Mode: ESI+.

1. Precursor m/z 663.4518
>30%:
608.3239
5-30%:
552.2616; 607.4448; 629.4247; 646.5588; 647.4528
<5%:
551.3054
Ion formula C42H64O4P+; adduct and structure open. This scan alone may not settle the call. Some main peaks are unassigned, so the spectrum may be mixed. Retention 25.2 min.

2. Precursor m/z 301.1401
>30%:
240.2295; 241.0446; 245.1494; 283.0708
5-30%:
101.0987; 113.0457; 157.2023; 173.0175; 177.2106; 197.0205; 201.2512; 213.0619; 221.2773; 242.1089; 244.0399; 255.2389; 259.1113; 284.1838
Best ion formula, uncertain: C16H22NaO4+. This scan alone may not settle the call. Retention 25.5 min.

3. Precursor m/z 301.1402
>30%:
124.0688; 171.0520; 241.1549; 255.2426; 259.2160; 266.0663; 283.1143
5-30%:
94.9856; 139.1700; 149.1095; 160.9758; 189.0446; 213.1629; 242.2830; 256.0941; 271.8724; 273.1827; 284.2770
Best ion formula, uncertain: C16H22NaO4+. This scan alone may not settle the call. Retention 26.4 min.

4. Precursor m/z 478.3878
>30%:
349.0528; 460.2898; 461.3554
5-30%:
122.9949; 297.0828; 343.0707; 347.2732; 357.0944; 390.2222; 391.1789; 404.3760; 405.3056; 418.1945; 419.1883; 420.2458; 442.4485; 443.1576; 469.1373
Best ion formula, uncertain: C29H52NO4+. This scan alone may not settle the call. Some main peaks are unassigned, so the spectrum may be mixed. Retention 27.4 min.

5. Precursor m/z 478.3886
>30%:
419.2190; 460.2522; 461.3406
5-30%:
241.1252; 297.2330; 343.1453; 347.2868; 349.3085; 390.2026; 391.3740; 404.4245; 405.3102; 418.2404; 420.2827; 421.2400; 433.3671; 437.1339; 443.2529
Best ion formula, uncertain: C29H52NO4+. This scan alone may not settle the call. Some main peaks are unassigned, so the spectrum may be mixed. Retention 26.1 min.

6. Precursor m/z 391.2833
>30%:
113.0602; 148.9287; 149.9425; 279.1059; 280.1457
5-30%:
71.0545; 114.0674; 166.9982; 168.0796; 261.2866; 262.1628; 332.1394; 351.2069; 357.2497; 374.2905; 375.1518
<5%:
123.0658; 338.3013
Best ion formula, uncertain: C24H39O4+. Some main peaks are unassigned, so the spectrum may be mixed. Retention 25.2 min.

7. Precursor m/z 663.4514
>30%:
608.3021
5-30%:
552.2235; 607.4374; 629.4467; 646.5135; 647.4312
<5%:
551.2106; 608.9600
Ion formula C42H64O4P+; adduct and structure open. This scan alone may not settle the call. Some main peaks are unassigned, so the spectrum may be mixed. Retention 25.6 min.

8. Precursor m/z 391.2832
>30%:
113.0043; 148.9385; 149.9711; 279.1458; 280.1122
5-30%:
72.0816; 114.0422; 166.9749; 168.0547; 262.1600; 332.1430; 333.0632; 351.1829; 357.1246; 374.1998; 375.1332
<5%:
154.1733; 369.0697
Best ion formula, uncertain: C24H39O4+. This scan alone may not settle the call. Some main peaks are unassigned, so the spectrum may be mixed. Retention 25.9 min.

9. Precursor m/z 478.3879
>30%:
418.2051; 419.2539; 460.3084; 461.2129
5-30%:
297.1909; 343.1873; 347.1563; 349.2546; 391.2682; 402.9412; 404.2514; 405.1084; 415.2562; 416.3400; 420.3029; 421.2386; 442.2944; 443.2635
Best ion formula, uncertain: C29H52NO4+. This scan alone may not settle the call. Some main peaks are unassigned, so the spectrum may be mixed. Retention 26.5 min.

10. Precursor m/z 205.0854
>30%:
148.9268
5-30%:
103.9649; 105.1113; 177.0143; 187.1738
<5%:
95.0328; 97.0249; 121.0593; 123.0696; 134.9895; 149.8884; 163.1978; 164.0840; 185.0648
Ion formula C12H13O3+; adduct and structure open. This scan alone may not settle the call. Some main peaks are unassigned, so the spectrum may be mixed. Retention 25.3 min.

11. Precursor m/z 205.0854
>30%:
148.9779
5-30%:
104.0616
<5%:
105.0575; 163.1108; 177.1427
Best ion formula, uncertain: C12H13O3+. This scan alone may not settle the call. Some main peaks are unassigned, so the spectrum may be mixed. Retention 26.6 min.

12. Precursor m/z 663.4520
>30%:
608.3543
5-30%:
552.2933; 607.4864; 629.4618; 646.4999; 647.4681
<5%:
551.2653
Ion formula C42H64O4P+; adduct and structure open. This scan alone may not settle the call. Some main peaks are unassigned, so the spectrum may be mixed. Retention 26.6 min.

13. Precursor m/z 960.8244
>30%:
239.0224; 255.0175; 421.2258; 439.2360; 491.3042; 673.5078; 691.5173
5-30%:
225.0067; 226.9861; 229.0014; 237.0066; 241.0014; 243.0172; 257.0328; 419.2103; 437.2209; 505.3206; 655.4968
No annotation. Retention 27.5 min.

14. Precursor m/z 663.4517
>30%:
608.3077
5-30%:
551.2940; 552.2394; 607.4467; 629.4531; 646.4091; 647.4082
Ion formula C42H64O4P+; adduct and structure open. This scan alone may not settle the call. Some main peaks are unassigned, so the spectrum may be mixed. Retention 27.7 min.

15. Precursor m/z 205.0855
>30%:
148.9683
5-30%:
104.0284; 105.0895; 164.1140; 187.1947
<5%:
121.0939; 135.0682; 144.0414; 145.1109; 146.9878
Best ion formula, uncertain: C12H13O3+. This scan alone may not settle the call. Some main peaks are unassigned, so the spectrum may be mixed. Retention 25.9 min.

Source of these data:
Mass spectrometer: LTQ Velos ETD
Study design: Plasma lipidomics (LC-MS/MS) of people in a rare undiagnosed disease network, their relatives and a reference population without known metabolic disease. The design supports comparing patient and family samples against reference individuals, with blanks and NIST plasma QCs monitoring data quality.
Run type: blank
Method: LC-MS/MS lipidomics positive mode
Title: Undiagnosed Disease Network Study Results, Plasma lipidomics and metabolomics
